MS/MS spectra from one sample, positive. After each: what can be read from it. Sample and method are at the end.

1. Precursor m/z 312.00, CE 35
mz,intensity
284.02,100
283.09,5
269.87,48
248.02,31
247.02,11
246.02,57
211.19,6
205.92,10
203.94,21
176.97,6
Likely inorganic or metal-containing ion. A better scan would help confirm this. (p = 0.78). Retention time: 22 s.

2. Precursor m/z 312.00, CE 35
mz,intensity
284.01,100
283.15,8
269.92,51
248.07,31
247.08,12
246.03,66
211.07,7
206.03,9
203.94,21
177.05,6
Likely inorganic or metal-containing ion. A better scan would help confirm this. (p = 0.78). Retention time: 16 s.

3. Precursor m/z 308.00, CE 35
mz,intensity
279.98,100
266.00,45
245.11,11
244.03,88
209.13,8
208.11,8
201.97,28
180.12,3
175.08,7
Likely inorganic or metal-containing ion. A better scan would help confirm this. (p = 0.78). Retention time: 19 s.

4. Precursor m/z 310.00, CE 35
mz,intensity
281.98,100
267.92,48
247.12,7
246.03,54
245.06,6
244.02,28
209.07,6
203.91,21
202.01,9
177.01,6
Likely inorganic or metal-containing ion. A better scan would help confirm this. (p = 0.78). Retention time: 19 s.

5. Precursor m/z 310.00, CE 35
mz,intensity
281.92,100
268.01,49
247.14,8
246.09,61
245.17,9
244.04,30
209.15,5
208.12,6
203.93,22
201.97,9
Likely inorganic or metal-containing ion. A better scan would help confirm this. (p = 0.78). Retention time: 12 s.

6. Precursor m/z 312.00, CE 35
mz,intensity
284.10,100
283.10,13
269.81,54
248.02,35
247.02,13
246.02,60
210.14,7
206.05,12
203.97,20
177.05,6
Likely inorganic or metal-containing ion. A better scan would help confirm this. (p = 0.78). Retention time: 11 s.

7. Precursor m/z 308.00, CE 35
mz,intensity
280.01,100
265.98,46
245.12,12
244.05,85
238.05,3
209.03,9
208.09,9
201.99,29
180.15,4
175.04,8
Likely inorganic or metal-containing ion. A better scan would help confirm this. (p = 0.78). Retention time: 24 s.

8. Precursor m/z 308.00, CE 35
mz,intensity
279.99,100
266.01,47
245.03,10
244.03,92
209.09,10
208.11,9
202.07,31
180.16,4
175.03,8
Likely inorganic or metal-containing ion. A better scan would help confirm this. (p = 0.78). Retention time: 23 s.

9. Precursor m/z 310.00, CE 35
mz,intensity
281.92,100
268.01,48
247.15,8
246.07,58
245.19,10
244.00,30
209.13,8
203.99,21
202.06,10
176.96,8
Likely inorganic or metal-containing ion. A better scan would help confirm this. (p = 0.78). Retention time: 23 s.

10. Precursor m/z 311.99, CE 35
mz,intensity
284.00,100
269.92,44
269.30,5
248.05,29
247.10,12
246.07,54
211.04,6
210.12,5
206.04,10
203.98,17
Likely inorganic or metal-containing ion. A better scan would help confirm this. (p = 0.78). Retention time: 19 s.

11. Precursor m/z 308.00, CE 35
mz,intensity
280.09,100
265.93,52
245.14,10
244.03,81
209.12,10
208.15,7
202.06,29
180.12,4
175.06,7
Likely inorganic or metal-containing ion. A better scan would help confirm this. (p = 0.78). Retention time: 11 s.

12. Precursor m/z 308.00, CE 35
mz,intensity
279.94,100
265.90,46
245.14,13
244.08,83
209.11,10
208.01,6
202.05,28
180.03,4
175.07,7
Likely inorganic or metal-containing ion. A better scan would help confirm this. (p = 0.78). Retention time: 26 s.

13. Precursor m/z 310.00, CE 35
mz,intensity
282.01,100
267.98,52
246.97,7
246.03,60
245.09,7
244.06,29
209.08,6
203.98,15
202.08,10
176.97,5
Likely inorganic or metal-containing ion. A better scan would help confirm this. (p = 0.78). Retention time: 14 s.

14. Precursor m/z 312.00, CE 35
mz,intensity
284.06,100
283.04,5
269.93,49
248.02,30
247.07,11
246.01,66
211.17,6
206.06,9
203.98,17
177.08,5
Likely inorganic or metal-containing ion. A better scan would help confirm this. (p = 0.78). Retention time: 21 s.

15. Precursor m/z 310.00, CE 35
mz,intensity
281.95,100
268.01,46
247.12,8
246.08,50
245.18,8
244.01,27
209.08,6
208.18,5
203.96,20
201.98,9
Likely inorganic or metal-containing ion. A better scan would help confirm this. (p = 0.78). Retention time: 25 s.

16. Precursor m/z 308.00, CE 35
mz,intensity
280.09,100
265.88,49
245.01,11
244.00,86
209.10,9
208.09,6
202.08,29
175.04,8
Likely inorganic or metal-containing ion. A better scan would help confirm this. (p = 0.78). Retention time: 16 s.

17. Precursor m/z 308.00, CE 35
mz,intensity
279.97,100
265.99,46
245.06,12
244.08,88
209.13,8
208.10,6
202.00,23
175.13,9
Likely inorganic or metal-containing ion. A better scan would help confirm this. (p = 0.78). Retention time: 13 s.

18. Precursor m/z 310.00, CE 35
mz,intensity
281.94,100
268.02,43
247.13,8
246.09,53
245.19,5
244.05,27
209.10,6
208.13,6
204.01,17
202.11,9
Likely inorganic or metal-containing ion. A better scan would help confirm this. (p = 0.78). Retention time: 22 s.

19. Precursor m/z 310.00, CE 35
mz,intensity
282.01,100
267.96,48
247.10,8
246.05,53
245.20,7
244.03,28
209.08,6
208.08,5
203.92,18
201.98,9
Likely inorganic or metal-containing ion. A better scan would help confirm this. (p = 0.78). Retention time: 20 s.

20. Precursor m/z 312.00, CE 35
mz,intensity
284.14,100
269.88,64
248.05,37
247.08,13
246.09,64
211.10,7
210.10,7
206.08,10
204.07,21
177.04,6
Likely inorganic or metal-containing ion. A better scan would help confirm this. (p = 0.78). Retention time: 25 s.

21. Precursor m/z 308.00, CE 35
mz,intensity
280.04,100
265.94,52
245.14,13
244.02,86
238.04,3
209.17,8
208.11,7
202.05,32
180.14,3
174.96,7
Likely inorganic or metal-containing ion. A better scan would help confirm this. (p = 0.78). Retention time: 22 s.

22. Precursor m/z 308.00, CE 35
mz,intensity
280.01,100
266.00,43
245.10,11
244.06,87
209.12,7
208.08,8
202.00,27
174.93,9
Likely inorganic or metal-containing ion. A better scan would help confirm this. (p = 0.78). Retention time: 20 s.

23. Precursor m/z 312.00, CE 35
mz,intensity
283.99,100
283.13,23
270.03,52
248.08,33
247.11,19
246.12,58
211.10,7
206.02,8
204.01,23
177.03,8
Likely inorganic or metal-containing ion. A better scan would help confirm this. (p = 0.78). Retention time: 12 s.

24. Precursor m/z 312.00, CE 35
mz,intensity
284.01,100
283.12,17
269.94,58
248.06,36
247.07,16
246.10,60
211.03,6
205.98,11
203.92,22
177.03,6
Likely inorganic or metal-containing ion. A better scan would help confirm this. (p = 0.78). Retention time: 24 s.

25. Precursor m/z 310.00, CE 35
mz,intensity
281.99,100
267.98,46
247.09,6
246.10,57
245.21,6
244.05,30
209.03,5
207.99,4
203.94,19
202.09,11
Likely inorganic or metal-containing ion. A better scan would help confirm this. (p = 0.78). Retention time: 16 s.

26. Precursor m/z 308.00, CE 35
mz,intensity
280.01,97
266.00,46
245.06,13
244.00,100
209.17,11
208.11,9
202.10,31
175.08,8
Likely inorganic or metal-containing ion. A better scan would help confirm this. (p = 0.78). Retention time: 14 s.

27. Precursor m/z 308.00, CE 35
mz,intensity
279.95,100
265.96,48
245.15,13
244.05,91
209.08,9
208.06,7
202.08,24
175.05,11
Likely inorganic or metal-containing ion. A better scan would help confirm this. (p = 0.78). Retention time: 17 s.

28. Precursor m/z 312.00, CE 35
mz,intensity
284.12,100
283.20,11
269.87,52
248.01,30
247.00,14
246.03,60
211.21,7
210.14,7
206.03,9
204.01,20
Likely inorganic or metal-containing ion. A better scan would help confirm this. (p = 0.78). Retention time: 15 s.

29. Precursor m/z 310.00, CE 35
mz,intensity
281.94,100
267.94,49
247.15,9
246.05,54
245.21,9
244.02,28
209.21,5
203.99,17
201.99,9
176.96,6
Likely inorganic or metal-containing ion. A better scan would help confirm this. (p = 0.78). Retention time: 13 s.

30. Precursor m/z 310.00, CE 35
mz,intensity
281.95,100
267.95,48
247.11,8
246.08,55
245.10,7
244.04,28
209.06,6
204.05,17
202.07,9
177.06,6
Likely inorganic or metal-containing ion. A better scan would help confirm this. (p = 0.78). Retention time: 10 s.

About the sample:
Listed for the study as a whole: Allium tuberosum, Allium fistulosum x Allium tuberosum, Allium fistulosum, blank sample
Mass spectrometer: LTQ-FT (Thermo Fisher Scientific)
Sample: tissue: leaf; cultivar: Nissatonegi; organism: Allium fistulosum
Dataset: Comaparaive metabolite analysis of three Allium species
